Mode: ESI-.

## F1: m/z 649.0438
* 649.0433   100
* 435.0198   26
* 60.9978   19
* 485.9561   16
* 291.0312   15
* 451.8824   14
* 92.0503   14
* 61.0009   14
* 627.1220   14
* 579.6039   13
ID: Likely inorganic or metal-containing ion. A better scan would help confirm this. Confidence 0.78. Elutes at 18.3 min.

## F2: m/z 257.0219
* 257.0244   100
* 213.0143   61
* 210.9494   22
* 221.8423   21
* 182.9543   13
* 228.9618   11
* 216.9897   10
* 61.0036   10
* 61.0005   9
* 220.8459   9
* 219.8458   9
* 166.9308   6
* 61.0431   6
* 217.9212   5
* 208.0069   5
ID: Probably not a sample metabolite as such: nickel adduct ion, NiC6H16N2O3Cl-. Confidence 0.73. Elutes at 18.4 min.

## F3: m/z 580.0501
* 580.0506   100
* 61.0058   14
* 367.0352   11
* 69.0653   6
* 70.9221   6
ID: Likely inorganic or metal-containing ion. A better scan would help confirm this. Confidence 0.78. Elutes at 18.4 min.

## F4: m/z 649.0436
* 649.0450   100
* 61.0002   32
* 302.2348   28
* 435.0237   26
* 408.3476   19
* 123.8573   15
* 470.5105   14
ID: Likely inorganic or metal-containing ion. A better scan would help confirm this. Confidence 0.78. Elutes at 18.5 min.

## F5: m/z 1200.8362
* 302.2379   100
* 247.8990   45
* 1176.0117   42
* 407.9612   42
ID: Tentatively CC=CCC(C)C(O)C1C(=O)NC(CC)C(=O)N(C)CC(=O)N(C)C(C(C)CC)C(=O)NC(C(C)C)C(=O)N(C)C(CC(C)C)C(=O)NC(C)C(=O)NC(C)C(=O)N(C)C(CC(C)C)C(=O)N(C)C(CC(C)C)C(=O)N(C)C(C(C)C)C(=O)N1C or a related isomer (C62H111N11O12, [M-H]-). Much of the strong signal is not assigned to this ion. Elutes at 18.5 min.

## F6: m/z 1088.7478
* 197.1292   100 = C8H15N5O-•
* 155.0820   59 = C5H9N5O-•
* 1088.7355   57
* 893.6221   55
* 143.1182   39
* 186.1245   39 = C8H16N3O2-
* 256.2017   38 = C9H22N9-
* 101.0707   33
* 831.2443   31
* 169.0967   31
* 93.9245   28
* 83.9682   26
ID: Ion formula probably C55H98N11O11-. A better scan would help confirm this. Confidence 0.70. Elutes at 18.6 min.
Candidates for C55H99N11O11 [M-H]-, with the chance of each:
CCC1NC(=O)CN(C)C(=O)C(C(C)C)N(C)C(=O)C(CC(C)C)N(C)C(=O)C(CC(C)C)N(C)C(=O)C(C)NC(=O)C(C)NC(=O)C(CC(C)C)N(C)C(=O)C(C(C)C)NC(=O)C(CC(C)C)N(C)C(=O)CN(C)C1=O 0.10
something else 0.90

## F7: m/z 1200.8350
* 302.2380   100 = C19H30N2O-•
* 469.3804   46
* 274.1535   45
* 1035.6847   44 = C51H91N10O12-
* 602.0695   40
ID: Tentatively CC=CCC(C)C(O)C1C(=O)NC(CC)C(=O)N(C)CC(=O)N(C)C(C(C)CC)C(=O)NC(C(C)C)C(=O)N(C)C(CC(C)C)C(=O)NC(C)C(=O)NC(C)C(=O)N(C)C(CC(C)C)C(=O)N(C)C(CC(C)C)C(=O)N(C)C(C(C)C)C(=O)N1C or a related isomer (C62H111N11O12, [M-H]-). Class: Peptidomimetics. Confidence 0.51. Elutes at 18.7 min.

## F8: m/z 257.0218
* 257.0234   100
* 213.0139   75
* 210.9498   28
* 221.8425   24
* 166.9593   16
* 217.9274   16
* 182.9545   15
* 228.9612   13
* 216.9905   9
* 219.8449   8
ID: Probably not a sample metabolite as such: nickel adduct ion, NiC6H16N2O3Cl-. Confidence 0.73. Elutes at 18.8 min.

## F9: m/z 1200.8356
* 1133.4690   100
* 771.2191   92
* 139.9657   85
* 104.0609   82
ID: Ion formula probably C62H110N11O12-. Much of the strong signal is not assigned to this ion. Elutes at 18.9 min.

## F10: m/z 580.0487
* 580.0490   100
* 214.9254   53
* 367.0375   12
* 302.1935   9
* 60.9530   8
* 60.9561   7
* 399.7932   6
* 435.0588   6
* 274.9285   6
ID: Likely inorganic or metal-containing ion. A better scan would help confirm this. Confidence 0.78. Elutes at 19.1 min.

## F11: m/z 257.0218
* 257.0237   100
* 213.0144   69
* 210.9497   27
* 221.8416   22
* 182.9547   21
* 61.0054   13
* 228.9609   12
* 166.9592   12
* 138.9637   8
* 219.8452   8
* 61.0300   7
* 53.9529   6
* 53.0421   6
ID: Probably not a sample metabolite as such: nickel adduct ion, NiC6H16N2O3Cl-. Confidence 0.73. Elutes at 19.1 min.

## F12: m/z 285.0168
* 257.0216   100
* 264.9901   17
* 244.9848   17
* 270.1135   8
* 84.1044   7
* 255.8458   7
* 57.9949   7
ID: Neutral losses: CO to 257.0216. Candidate ion formulas, none certain: C14H9N2OS2- 0.08. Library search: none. Elutes at 19.2 min.

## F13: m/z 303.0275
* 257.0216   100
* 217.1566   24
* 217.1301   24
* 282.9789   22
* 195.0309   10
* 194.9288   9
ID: Likely inorganic or metal-containing ion. A better scan would help confirm this. Confidence 0.78. Elutes at 19.2 min.

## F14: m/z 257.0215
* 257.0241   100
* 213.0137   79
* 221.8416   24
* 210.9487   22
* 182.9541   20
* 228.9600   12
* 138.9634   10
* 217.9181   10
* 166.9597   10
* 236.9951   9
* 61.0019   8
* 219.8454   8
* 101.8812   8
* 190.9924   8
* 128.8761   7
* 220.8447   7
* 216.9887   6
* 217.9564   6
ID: Probably not a sample metabolite as such: nickel adduct ion, NiC6H16N2O3Cl-. Confidence 0.73. Elutes at 19.3 min.

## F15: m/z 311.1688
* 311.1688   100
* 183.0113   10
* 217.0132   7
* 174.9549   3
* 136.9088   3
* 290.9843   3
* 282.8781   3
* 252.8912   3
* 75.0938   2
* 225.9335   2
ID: Composition C17H27O3S-; not identified further. A better scan would help confirm this. Elutes at 19.3 min.

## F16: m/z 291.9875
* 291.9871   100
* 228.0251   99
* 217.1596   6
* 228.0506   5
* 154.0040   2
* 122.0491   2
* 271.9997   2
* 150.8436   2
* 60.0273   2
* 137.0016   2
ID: Ion formula probably C8H4F6NO2S-. Elutes at 19.4 min.

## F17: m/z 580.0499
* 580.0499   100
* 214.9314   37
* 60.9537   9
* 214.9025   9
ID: Likely inorganic or metal-containing ion. Confidence 0.80. Elutes at 19.6 min.

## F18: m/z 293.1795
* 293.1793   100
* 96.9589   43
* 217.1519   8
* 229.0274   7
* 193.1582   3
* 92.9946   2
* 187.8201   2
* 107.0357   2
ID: Likely formula C14H30O4S ([M-H]-, ion C14H29O4S-). Elutes at 19.6 min.

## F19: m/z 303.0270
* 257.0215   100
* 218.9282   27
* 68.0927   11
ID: Likely inorganic or metal-containing ion. A better scan would help confirm this. Confidence 0.78. Elutes at 19.6 min.

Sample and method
Source: Mus musculus
MS platform: Thermo Q Exactive HF-X Orbitrap
Run details: material: liver; method: reversed phase C18 lipidomics, positive/negative switching; genotype: p53 K316P mutant; strain: C57BL/6J; extract: water/methanol/MTBE liquid-liquid partition; chromatography: Reversed phase; Acquity BEH C18 (100 x 2.1mm, 1.7um)
Data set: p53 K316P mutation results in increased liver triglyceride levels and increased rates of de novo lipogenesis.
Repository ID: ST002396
